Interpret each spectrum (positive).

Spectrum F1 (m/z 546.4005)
[57.0338, 23] [C3H5O+]; [57.0708, 100] [C4H9+]; [60.0806, 45]; [69.0707, 18] [C5H9+]; [71.0730, 26]; [71.0859, 61] [C5H11+]; [77.0375, 32]; [86.0961, 43]; [87.1001, 22]; [89.0592, 75]; [93.0686, 26]; [103.0529, 23]; [104.1067, 29]; [121.0640, 22] [C8H9O+]; [125.0000, 81]; [127.0330, 37]; [155.0621, 20]; [184.0703, 17]
Call: The ion is C29H56NO8+. This scan alone may not settle the call. RT 4.5 min.

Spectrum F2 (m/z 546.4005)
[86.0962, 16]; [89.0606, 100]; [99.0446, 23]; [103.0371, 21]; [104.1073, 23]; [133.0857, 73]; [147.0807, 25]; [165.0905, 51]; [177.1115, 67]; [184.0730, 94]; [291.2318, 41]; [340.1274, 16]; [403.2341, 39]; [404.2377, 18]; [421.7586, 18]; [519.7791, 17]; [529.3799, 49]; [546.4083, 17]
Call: Low-mass fragments fit 133.0857 C6H13O3+, 104.1073 C5H14NO+, 99.0446 C5H7O2+, 86.0962 C5H12N+. Formula: undetermined. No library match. RT 4.5 min.

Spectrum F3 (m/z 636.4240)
[60.0807, 67] [C3H10N+]; [71.0729, 15]; [71.0855, 11] [C5H11+]; [81.0331, 12] [C5H5O+]; [86.0962, 92] [C5H12N+]; [98.9835, 12] [H4O4P+]; [104.1060, 16] [C5H14NO+]; [105.0684, 15]; [109.0629, 14]; [114.0656, 16]; [124.9988, 49] [C2H6O4P+]; [136.9321, 14]; [166.0612, 33]; [184.0731, 100]; [185.0772, 25]; [189.9946, 11]; [250.1549, 12]; [413.0622, 16]
Call: Likely the lipid PC 24:1;O (C32H62NO9P, [M+H]+). RT 4.5 min.

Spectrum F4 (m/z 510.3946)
[81.0686, 4]; [86.0965, 5] [C5H12N+]; [99.0438, 2]; [104.1072, 100] [C5H14NO+]; [105.1114, 12]; [124.9994, 7] [C2H6O4P+]; [141.0496, 4]; [153.0524, 3]; [184.0733, 84]; [185.0775, 10]; [202.0648, 3]; [251.0997, 3]; [252.0377, 3]; [270.2752, 4]; [327.2049, 3]; [418.1687, 3]; [455.7747, 3]; [510.3918, 42] [precursor]
Call: Likely the lipid LPC O-18:0 (C26H56NO6P, [M+H]+). RT 4.5 min.

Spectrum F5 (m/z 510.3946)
[56.0492, 8] [C3H6N+]; [57.0704, 15] [C4H9+]; [58.0646, 5] [C3H8N+]; [59.0129, 4]; [60.0815, 43] [C3H10N+]; [71.0724, 9]; [79.0536, 7] [C6H7+]; [86.0967, 100] [C5H12N+]; [98.9838, 16] [H4O4P+]; [104.0481, 4]; [104.1066, 48] [C5H14NO+]; [105.1084, 5]; [124.9988, 40]; [128.0406, 5]; [129.0463, 4]; [141.0493, 5]; [166.0635, 7] [C5H13NO3P+]; [184.0734, 5]
Call: Ion C26H57NO6P+, likely [M+H]+ of C26H56NO6P; structure open. Likely class: Glycerophospholipids. RT 4.5 min.

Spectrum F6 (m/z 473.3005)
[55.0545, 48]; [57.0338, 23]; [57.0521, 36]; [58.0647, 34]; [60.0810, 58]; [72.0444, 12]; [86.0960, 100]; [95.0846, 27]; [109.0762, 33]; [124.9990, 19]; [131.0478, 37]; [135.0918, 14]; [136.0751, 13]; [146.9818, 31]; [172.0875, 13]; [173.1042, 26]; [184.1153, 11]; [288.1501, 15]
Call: Low-mass fragments fit 135.0918 C8H11N2+, 109.0762 C6H9N2+, 86.0960 C5H12N+, 72.0444 C3H6NO+, 60.0810 C3H10N+, 58.0647 C3H8N+, 57.0338 C3H5O+, 55.0545 C4H7+. Formula: undetermined. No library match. RT 4.7 min.

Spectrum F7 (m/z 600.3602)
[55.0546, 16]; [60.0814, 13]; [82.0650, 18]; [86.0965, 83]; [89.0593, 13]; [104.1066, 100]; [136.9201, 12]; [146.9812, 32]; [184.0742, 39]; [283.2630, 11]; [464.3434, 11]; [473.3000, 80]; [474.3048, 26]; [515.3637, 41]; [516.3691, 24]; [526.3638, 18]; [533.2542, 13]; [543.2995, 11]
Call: Low-mass fragments fit 104.1066 C5H14NO+, 89.0593 C4H9O2+, 86.0965 C5H12N+, 82.0650 C5H8N+, 60.0814 C3H10N+, 55.0546 C4H7+. Formula: undetermined. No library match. RT 4.7 min.

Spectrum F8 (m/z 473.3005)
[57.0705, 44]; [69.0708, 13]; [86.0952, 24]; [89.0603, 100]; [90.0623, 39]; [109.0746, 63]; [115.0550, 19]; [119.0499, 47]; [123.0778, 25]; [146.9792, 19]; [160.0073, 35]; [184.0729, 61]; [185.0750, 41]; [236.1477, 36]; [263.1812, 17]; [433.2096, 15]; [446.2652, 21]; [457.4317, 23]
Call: Low-mass fragments fit 89.0603 C4H9O2+, 57.0705 C4H9+. Formula: undetermined. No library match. RT 4.7 min.

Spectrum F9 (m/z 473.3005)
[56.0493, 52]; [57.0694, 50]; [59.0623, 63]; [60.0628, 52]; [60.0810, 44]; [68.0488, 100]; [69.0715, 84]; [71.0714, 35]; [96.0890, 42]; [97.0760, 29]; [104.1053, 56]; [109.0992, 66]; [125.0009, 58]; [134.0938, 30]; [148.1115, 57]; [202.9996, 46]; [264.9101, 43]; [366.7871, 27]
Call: Low-mass fragments fit 148.1115 C10H14N+, 97.0760 C5H9N2+, 68.0488 C4H6N+, 60.0810 C3H10N+, 57.0694 C4H9+, 56.0493 C3H6N+. Formula: undetermined. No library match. RT 4.7 min.

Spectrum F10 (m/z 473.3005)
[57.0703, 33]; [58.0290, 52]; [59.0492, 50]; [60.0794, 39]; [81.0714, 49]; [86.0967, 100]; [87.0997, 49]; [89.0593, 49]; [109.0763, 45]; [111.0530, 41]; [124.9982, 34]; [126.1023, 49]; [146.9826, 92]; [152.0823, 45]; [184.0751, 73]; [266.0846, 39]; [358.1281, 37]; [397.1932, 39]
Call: Low-mass fragments fit 126.1023 C6H12N3+, 109.0763 C6H9N2+, 89.0593 C4H9O2+, 86.0967 C5H12N+, 59.0492 C3H7O+, 58.0290 C2H4NO+, 57.0703 C4H9+. Formula: undetermined. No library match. RT 4.7 min.

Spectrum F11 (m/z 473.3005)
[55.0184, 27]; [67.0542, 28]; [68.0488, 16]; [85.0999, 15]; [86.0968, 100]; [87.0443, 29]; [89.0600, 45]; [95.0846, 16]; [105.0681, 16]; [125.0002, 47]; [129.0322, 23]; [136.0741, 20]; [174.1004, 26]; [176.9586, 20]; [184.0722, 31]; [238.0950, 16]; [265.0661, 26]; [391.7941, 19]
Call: Low-mass fragments fit 89.0600 C4H9O2+, 87.0443 C4H7O2+, 86.0968 C5H12N+, 68.0488 C4H6N+, 67.0542 C5H7+, 55.0184 C3H3O+. Formula: undetermined. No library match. RT 4.7 min.

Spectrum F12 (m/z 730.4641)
[86.0962, 3] [C5H12N+]; [133.0841, 3]; [155.1059, 3] [C9H15O2+]; [177.1108, 3]; [184.0739, 24]; [205.0991, 5]; [487.2199, 5]; [510.3929, 3]; [547.3943, 21] [C31H56NaO6+]; [608.2921, 6]; [671.3204, 3]; [671.3893, 49] [C33H61NaO10P+ loss of C3H9N]; [672.3903, 22]; [673.3900, 4]; [674.3922, 2]; [684.3007, 5]; [686.4304, 2]; [730.4629, 100] [precursor]
Call: Tentatively the lipid PC 28:1;O2 (C36H70NO10P, [M+Na]+). This scan alone may not settle the call. RT 4.7 min.

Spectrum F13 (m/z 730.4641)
[57.0348, 3]; [57.0696, 3]; [71.0855, 4]; [72.0894, 2]; [86.0968, 25] [C5H12N+]; [87.1002, 4]; [146.9829, 3]; [184.0735, 11]; [547.3971, 100]; [548.4001, 29]; [549.4062, 6]; [671.3897, 21] [C33H61NaO10P+ loss of C3H9N]; [672.3932, 16]; [673.3967, 4]
Call: Tentatively the lipid PC 28:1;O2 (C36H70NO10P, [M+Na]+). RT 4.8 min.

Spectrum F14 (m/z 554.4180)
[85.0290, 2]; [86.0960, 13] [C5H12N+]; [104.1068, 100] [C5H14NO+]; [105.1111, 9]; [154.0211, 3]; [181.0248, 2]; [184.0733, 17]; [199.0346, 3]; [257.2439, 2]; [554.4188, 78] [precursor]
Call: Best ion formula, uncertain: C28H61NO7P+. RT 4.8 min.

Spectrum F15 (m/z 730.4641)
[86.0961, 6] [C5H12N+]; [133.0864, 2]; [141.1273, 1]; [170.1974, 1]; [184.0741, 2]; [185.0746, 1]; [248.1352, 1]; [547.3964, 15] [C31H56NaO6+]; [548.3997, 7]; [621.3499, 2]; [636.3622, 1]; [671.3898, 52] [C33H61NaO10P+ loss of C3H9N]; [672.3928, 22]; [673.3975, 5]; [674.4038, 1]; [724.9005, 1]; [730.4636, 100] [precursor]
Call: Tentatively the lipid PC 28:1;O2 (C36H70NO10P, [M+Na]+). RT 4.8 min.

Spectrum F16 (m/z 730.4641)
[57.0700, 2]; [86.0962, 5] [C5H12N+]; [104.1070, 2]; [133.0865, 2]; [184.0730, 9]; [243.1541, 2]; [257.2450, 1]; [474.2388, 2]; [485.8253, 2]; [547.3971, 12]; [548.4032, 3]; [549.4075, 1]; [611.5707, 2]; [671.3893, 52] [C33H61NaO10P+ loss of C3H9N]; [672.3906, 19]; [673.3937, 3]; [715.5264, 1]; [730.4639, 100] [precursor]
Call: Tentatively the lipid PC 28:1;O2 (C36H70NO10P, [M+Na]+). RT 4.8 min.

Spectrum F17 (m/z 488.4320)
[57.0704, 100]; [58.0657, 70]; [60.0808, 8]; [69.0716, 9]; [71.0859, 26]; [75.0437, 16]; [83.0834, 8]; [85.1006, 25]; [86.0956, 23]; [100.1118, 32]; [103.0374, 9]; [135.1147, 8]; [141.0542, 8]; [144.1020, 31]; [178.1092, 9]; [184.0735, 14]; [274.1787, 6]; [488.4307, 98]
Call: Candidate ion formulas, none certain: C28H58NO5+ 0.86. If C28H58NO5+: peaks explained: 141.0542 C7H9O3+, 85.1006 C6H13+, 75.0437 C3H7O2+, 71.0859 C5H11+, 57.0704 C4H9+. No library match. RT 4.9 min.

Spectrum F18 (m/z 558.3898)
[60.0810, 3]; [86.0965, 11] [C5H12N+]; [104.1067, 100] [C5H14NO+]; [105.1099, 3]; [133.0859, 8]; [146.9795, 3]; [164.0697, 3]; [184.0726, 18]; [210.1192, 4]; [287.2372, 3]; [454.4545, 3]; [461.3539, 3]; [499.3164, 55] [C25H49NaO6P+ loss of C3H9N]; [500.3186, 21]; [501.2943, 21]; [501.7850, 3]; [536.8741, 5]; [558.3901, 51] [precursor]
Call: Ion C28H58NNaO6P+, likely [M+Na]+ of C28H58NO6P; structure open. Likely class: Glycerophospholipids. RT 4.9 min.

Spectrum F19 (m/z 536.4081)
[55.0560, 4]; [57.0707, 2]; [60.0813, 10] [C3H10N+]; [69.0697, 2]; [71.0722, 2]; [83.0861, 3]; [86.0968, 25] [C5H12N+]; [87.0997, 3]; [104.1068, 100] [C5H14NO+]; [105.1104, 7]; [124.9998, 15] [C2H6O4P+]; [166.0631, 5] [C5H13NO3P+]; [184.0734, 41]; [185.0777, 2]
Call: Likely the lipid LPC O-20:1 (C28H58NO6P, [M+H]+). RT 4.9 min.

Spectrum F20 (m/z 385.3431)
[55.0546, 100] [C4H7+]; [56.0494, 31] [C3H6N+]; [57.0336, 14] [C3H5O+]; [57.0704, 84] [C4H9+]; [67.0550, 39] [C5H7+]; [69.0701, 70] [C5H9+]; [70.0714, 12]; [71.0729, 13]; [71.0848, 15] [C5H11+]; [74.0597, 14] [C3H8NO+]; [79.0524, 13]; [88.0755, 13] [C4H10NO+]; [95.0477, 9]; [95.0864, 27] [C7H11+]; [105.0708, 21] [C8H9+]; [130.0723, 13]; [135.1165, 11] [C10H15+]; [169.0650, 7]
Call: Best ion formula, uncertain: C22H45N2O3+. RT 5.0 min.

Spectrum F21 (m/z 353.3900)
[55.0545, 10] [C4H7+]; [57.0439, 3]; [57.0702, 100] [C4H9+]; [58.0729, 8]; [59.0060, 9]; [67.0548, 10] [C5H7+]; [69.0687, 7]; [71.0859, 5] [C5H11+]; [79.0542, 4]; [84.0813, 9] [C5H10N+]; [86.0965, 3]; [95.0835, 6]; [101.1074, 47] [C5H13N2+]; [141.0756, 8]; [157.1680, 6]; [222.1385, 6]; [296.2044, 4]
Call: Best ion formula, uncertain: C23H49N2+. Another ion of the same compound would help confirm this. RT 5.0 min.

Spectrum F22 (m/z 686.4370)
[55.0187, 35] [C3H3O+]; [57.0703, 23] [C4H9+]; [59.0489, 18] [C3H7O+]; [67.0551, 24] [C5H7+]; [72.0424, 16]; [75.0428, 16]; [86.0969, 100] [C5H12N+]; [89.0587, 18]; [91.0542, 29] [C7H7+]; [94.0715, 19]; [105.1083, 19]; [124.9992, 22]; [126.1019, 16]; [137.0946, 17] [C7H14NaO+]; [147.0799, 17] [C10H11O+]; [153.0681, 16]; [184.0732, 51]; [504.3704, 16]
Call: Tentatively the lipid PC 26:1;O (C34H66NO9P, [M+Na]+). This scan alone may not settle the call. RT 5.0 min.

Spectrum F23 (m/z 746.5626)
[57.0696, 5] [C4H9+]; [87.0440, 8] [C4H7O2+]; [89.0592, 52] [C4H9O2+]; [133.0853, 47] [C6H13O3+]; [135.1013, 8] [C6H15O3+]; [177.1126, 23] [C8H17O4+]; [178.1153, 9]; [184.0725, 18]; [221.1365, 8]; [265.1622, 8]; [353.2146, 8]; [415.2520, 6] [C18H39O10+]; [547.3331, 79] [C24H51O13+]; [548.3381, 27]; [549.3394, 9]; [696.4594, 6]; [730.5352, 6]; [746.5630, 100] [precursor]
Call: Ion C37H80NO13+, likely [M+NH4]+ of C37H76O13; structure open. This scan alone may not settle the call. RT 5.0 min.

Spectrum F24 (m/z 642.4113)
[72.0804, 7] [C4H10N+]; [86.0955, 18] [C5H12N+]; [133.0854, 8]; [177.0326, 4]; [184.0735, 23]; [257.1873, 5] [C16H26NaO+]; [422.7982, 4]; [459.3470, 12] [C29H47O4+]; [460.3474, 8]; [482.3619, 4]; [561.2480, 4]; [562.2546, 5]; [583.3377, 100] [C29H53NaO8P+ loss of C3H9N]; [584.3404, 47]; [585.2938, 7]; [585.3420, 17]; [627.4636, 4]; [642.4105, 99] [precursor]
Call: Likely the lipid PC 24:1 (C32H62NO8P, [M+Na]+). RT 5.0 min.

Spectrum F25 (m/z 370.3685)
[55.0544, 100] [C4H7+]; [56.0493, 23] [C3H6N+]; [57.0704, 81] [C4H9+]; [69.0700, 73] [C5H9+]; [70.0656, 14] [C4H8N+]; [70.0738, 18]; [71.0853, 41] [C5H11+]; [74.0603, 64] [C3H8NO+]; [81.0686, 12]; [83.0860, 91] [C6H11+]; [84.0898, 8]; [84.9590, 7]; [85.1002, 12] [C6H13+]; [86.0956, 14] [C5H12N+]; [97.1004, 10] [C7H13+]; [106.0285, 14]; [169.0652, 8]; [285.1031, 8]
Call: Ion C23H48NO2+, likely [M+H]+ of C23H47NO2; structure open. RT 5.0 min.

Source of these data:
Organism or sample type: Tunicata
Mass spectrometer: 6545 Q-TOF LC/MS
Study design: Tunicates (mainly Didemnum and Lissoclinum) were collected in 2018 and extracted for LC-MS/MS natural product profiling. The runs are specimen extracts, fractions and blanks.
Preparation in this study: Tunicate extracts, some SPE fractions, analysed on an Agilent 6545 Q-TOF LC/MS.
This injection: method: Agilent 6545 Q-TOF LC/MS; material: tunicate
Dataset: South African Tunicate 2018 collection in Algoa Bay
